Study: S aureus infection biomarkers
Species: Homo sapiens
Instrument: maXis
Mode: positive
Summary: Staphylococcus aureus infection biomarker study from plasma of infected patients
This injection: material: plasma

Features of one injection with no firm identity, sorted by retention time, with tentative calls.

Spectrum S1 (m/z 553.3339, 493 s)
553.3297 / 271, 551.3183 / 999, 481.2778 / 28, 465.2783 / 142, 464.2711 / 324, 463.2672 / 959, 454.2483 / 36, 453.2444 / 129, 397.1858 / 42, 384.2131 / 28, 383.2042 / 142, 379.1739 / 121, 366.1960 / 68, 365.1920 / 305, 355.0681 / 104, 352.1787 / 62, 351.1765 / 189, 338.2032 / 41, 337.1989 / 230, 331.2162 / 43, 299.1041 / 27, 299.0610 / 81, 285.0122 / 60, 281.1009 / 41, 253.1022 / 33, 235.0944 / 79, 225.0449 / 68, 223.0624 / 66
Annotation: Ion formula C28H50NaO9+; adduct and structure open. A better scan would help confirm this.

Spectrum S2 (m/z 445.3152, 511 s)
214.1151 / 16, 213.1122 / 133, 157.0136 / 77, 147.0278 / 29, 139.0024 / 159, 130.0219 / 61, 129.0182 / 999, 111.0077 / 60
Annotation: [M+H]+ of C24H44O7; a weak lead is trihexyl 2-hydroxypropane-1,2,3-tricarboxylate, CCCCCCOC(=O)CC(O)(CC(=O)OCCCCCC)C(=O)OCCCCCC or something close to it. Class: Carboxylic acids and derivatives.
Assigned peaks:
213.1122 C11H17O4+
157.0136 C6H5O5+
129.0182 C5H5O4+
111.0077 C5H3O3+
Chance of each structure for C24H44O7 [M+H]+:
trihexyl 2-hydroxypropane-1,2,3-tricarboxylate, CCCCCCOC(=O)CC(O)(CC(=O)OCCCCCC)C(=O)OCCCCCC: 0.48
CC(C)C(C)COC(=O)CC(O)(CC(=O)OCC(C)C(C)C)C(=O)OCC(C)C(C)C: 0.06
trihexan-2-yl 2-hydroxypropane-1,2,3-tricarboxylate, CCCCC(C)OC(=O)CC(O)(CC(=O)OC(C)CCCC)C(=O)OC(C)CCCC: 0.05
tris(2-methylpentyl) 2-hydroxypropane-1,2,3-tricarboxylate, CCCC(C)COC(=O)CC(O)(CC(=O)OCC(C)CCC)C(=O)OCC(C)CCC: 0.04
other: 0.37

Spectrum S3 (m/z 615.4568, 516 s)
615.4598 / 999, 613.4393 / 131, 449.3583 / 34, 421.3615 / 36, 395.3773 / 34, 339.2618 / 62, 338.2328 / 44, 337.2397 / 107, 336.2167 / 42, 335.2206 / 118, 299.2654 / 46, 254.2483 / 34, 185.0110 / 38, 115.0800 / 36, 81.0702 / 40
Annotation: Tentative composition C36H64NaO6+. A better scan would help confirm this.

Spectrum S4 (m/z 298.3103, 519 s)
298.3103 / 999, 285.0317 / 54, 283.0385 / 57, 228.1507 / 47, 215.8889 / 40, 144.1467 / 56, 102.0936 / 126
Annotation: Tentative composition C19H40NO+.

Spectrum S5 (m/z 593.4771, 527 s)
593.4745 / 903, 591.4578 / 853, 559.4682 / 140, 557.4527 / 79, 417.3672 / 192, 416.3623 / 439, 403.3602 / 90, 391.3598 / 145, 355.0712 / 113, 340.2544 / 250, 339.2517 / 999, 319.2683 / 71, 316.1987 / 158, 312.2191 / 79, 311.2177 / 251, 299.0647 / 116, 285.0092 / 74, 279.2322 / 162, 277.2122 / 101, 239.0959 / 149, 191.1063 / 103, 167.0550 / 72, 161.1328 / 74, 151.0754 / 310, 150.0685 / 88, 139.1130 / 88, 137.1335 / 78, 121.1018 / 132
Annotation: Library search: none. No formula scored well. Low-mass fragments fit 161.1328 C12H17+, 121.1018 C9H13+.

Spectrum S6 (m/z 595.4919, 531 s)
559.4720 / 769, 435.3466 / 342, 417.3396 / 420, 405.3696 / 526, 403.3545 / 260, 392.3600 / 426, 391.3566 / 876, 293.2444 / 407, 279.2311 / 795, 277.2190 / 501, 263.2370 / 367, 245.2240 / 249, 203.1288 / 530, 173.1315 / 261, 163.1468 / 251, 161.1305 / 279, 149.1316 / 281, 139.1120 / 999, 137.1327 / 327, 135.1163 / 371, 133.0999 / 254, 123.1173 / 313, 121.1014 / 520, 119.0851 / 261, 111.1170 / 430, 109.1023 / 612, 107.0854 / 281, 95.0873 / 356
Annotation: Tentative composition C36H67O6+.
Assigned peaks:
559.4720 C36H63O4+ loss of 2 H2O
435.3466 C27H47O4+
391.3566 C26H47O2+
263.2370 C18H31O+
203.1288 C10H19O4+
139.1120 C9H15O+
137.1327 C10H17+
135.1163 C10H15+
123.1173 C9H15+
121.1014 C9H13+
119.0851 C9H11+
111.1170 C8H15+
109.1023 C8H13+
107.0854 C8H11+
Chance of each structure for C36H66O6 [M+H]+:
13,24-dioxohexatriacontanedioic acid, O=C(O)CCCCCCCCCCCC(=O)CCCCCCCCCCC(=O)CCCCCCCCCCCC(=O)O: 0.04
CCCCCCC(O)CC=CCCCCCCC(C(=O)O)C(=CCCCCCCCCO)CCCCCCCC(=O)O: 0.03
other: 0.93

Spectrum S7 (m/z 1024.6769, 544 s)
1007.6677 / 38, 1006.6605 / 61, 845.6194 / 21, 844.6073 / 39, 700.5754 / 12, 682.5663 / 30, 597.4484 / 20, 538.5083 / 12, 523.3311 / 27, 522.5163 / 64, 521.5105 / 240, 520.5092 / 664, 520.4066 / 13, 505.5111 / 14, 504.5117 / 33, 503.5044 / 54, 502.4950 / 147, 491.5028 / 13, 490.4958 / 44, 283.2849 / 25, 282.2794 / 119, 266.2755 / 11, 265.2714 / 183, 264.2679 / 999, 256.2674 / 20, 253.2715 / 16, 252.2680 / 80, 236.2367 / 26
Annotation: Ion formula C52H98NO18+; adduct and structure open. A better scan would help confirm this.

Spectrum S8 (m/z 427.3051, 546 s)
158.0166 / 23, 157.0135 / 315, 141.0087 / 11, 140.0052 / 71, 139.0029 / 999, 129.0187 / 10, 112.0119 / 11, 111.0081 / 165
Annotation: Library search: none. No formula scored well. Low-mass fragments fit 157.0135 C6H5O5+, 111.0081 C5H3O3+.

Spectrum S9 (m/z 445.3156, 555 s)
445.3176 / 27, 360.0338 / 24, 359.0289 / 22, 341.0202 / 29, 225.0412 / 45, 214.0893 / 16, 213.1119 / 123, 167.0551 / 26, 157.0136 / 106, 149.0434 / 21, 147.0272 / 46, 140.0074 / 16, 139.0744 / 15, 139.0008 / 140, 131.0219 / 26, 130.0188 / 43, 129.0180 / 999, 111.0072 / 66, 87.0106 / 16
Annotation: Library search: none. No formula scored well. Low-mass fragments fit 157.0136 C6H5O5+, 111.0072 C5H3O3+.

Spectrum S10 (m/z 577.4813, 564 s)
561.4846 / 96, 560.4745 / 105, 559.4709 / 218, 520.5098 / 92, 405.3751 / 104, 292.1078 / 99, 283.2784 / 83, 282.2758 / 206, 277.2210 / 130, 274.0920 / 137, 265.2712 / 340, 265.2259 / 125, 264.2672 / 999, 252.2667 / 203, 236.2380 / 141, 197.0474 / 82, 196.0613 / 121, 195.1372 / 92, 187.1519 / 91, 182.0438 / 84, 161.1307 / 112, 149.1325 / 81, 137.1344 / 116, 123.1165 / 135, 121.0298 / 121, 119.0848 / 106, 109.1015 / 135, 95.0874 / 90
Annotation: Tentative composition C36H65O5+. Some main peaks are unassigned, so the spectrum may be mixed.

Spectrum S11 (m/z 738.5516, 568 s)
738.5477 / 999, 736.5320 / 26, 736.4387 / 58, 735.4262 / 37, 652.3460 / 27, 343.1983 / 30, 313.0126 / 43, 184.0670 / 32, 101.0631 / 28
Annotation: Ion formula C40H77NNaO9+; adduct and structure open. This ion alone may not settle the call.

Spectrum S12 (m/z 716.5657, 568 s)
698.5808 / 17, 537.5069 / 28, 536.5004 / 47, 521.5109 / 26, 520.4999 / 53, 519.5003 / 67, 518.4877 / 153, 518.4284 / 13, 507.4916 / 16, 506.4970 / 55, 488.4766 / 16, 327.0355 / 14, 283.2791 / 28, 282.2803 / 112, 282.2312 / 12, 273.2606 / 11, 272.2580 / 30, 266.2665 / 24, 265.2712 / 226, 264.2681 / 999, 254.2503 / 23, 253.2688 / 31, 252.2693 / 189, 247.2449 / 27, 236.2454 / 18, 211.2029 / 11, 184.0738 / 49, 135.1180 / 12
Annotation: Likely the lipid HexCer 34:1;O3 (C40H77NO9, [M+H]+).
Assigned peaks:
518.4877 C38H62+•
282.2803 C18H36NO+
264.2681 C18H34N+
252.2693 C17H34N+

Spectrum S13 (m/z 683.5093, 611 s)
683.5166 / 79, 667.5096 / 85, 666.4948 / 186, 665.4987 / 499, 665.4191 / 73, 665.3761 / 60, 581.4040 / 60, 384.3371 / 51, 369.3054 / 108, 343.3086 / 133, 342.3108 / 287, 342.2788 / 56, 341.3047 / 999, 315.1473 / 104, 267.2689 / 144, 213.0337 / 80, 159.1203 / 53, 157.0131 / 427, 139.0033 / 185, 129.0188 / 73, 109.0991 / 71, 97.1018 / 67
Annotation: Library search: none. No formula scored well. Low-mass fragments fit 129.0188 C5H5O4+, 97.1018 C7H13+.

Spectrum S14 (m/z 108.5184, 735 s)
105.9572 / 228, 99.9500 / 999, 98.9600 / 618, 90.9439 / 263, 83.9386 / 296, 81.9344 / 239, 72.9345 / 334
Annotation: Likely inorganic or metal-containing ion.
